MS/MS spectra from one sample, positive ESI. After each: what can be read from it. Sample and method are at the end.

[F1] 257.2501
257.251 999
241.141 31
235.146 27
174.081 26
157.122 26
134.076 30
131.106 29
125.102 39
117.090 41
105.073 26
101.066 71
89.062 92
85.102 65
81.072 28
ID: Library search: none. No confident formula. By mass alone: 85.102 C6H13+. Eluted at 7.5 min.

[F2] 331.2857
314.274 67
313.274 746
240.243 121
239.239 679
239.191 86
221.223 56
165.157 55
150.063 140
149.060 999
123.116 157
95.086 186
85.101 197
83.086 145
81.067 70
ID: The ion is C19H39O4+. Likely class: Glycerolipids. Confidence 1.00. Eluted at 6.9 min.
Peak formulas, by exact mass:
m/z 313.274 C19H37O3+ loss of H2O
m/z 239.239 C16H31O+ loss of C3H8O3
m/z 123.116 C9H15+
m/z 95.086 C7H11+
m/z 85.101 C6H13+
m/z 83.086 C6H11+

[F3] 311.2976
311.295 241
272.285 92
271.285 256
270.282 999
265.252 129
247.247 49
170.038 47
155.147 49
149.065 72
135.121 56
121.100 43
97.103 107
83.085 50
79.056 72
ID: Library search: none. No confident formula. By mass alone: 83.085 C6H11+, 79.056 C6H7+. Eluted at 7.5 min.

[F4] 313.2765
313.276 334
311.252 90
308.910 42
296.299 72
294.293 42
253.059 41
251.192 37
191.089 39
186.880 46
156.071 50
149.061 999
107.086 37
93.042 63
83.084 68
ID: Best ion formula, uncertain: C19H37O3+. A better scan would help confirm this. Eluted at 6.9 min.

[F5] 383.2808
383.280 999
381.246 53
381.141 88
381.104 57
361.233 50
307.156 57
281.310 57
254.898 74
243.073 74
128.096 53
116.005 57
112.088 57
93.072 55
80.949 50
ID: Best ion formula, uncertain: C22H39O5+. A better scan would help confirm this. Eluted at 7.2 min.

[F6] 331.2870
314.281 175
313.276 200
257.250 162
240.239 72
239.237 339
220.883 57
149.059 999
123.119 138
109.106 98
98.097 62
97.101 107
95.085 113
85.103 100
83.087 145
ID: The ion is C19H39O4+. A better scan would help confirm this. Eluted at 6.9 min.

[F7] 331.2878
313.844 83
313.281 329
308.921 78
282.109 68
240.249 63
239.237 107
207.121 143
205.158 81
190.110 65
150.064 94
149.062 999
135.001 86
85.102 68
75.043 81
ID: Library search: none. No confident formula. By mass alone: 85.102 C6H13+, 75.043 C3H7O2+. Eluted at 7.0 min.

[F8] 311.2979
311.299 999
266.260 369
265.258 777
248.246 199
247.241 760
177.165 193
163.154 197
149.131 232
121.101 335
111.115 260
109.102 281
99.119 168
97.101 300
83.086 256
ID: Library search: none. No confident formula. By mass alone: 109.102 C8H13+, 97.101 C7H13+, 83.086 C6H11+. Eluted at 7.5 min.

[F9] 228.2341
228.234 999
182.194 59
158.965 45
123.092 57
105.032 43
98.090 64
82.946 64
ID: Best ion formula, uncertain: C14H30NO+. A better scan would help confirm this. Eluted at 7.2 min.

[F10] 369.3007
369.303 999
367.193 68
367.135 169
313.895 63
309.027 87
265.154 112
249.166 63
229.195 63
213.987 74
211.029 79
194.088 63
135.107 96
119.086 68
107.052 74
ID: Best ion formula, uncertain: C22H41O4+. A better scan would help confirm this. Eluted at 7.2 min.

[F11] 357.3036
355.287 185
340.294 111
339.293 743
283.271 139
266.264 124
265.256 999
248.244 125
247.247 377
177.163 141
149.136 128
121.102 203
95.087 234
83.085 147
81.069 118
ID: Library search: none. No confident formula. Neutral losses: H2O to 339.293. By mass alone: 121.102 C9H13+, 95.087 C7H11+, 83.085 C6H11+. Eluted at 7.1 min.

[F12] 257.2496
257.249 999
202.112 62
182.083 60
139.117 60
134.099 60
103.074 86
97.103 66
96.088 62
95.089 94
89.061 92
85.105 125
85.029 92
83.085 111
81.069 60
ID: The ion is C16H33O2+. A better scan would help confirm this. Eluted at 7.4 min.

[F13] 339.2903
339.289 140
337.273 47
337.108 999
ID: Best ion formula, uncertain: C21H39O3+. A better scan would help confirm this. Much of the strong signal is not assigned to this ion. Eluted at 7.4 min.

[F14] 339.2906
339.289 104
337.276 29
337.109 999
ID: Best ion formula, uncertain: C21H39O3+. A better scan would help confirm this. Much of the strong signal is not assigned to this ion. Eluted at 7.4 min.

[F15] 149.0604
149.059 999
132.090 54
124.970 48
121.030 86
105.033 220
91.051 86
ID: Likely formula C9H8O2 ([M+H]+, ion C9H9O2+). Eluted at 7.0 min.

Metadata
Organism: Homo sapiens
MS platform: impact
Preparation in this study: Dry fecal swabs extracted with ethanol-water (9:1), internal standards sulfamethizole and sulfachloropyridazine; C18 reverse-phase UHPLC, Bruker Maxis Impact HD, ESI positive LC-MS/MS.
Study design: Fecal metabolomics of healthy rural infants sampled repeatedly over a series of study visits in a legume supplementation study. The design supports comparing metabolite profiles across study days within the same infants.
Material: feces
Method: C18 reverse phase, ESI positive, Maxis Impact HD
Extract: ethanol-water (9:1)
Time: day 6
Clinical group: healthy
Data set: Malawi Legume Study
MassIVE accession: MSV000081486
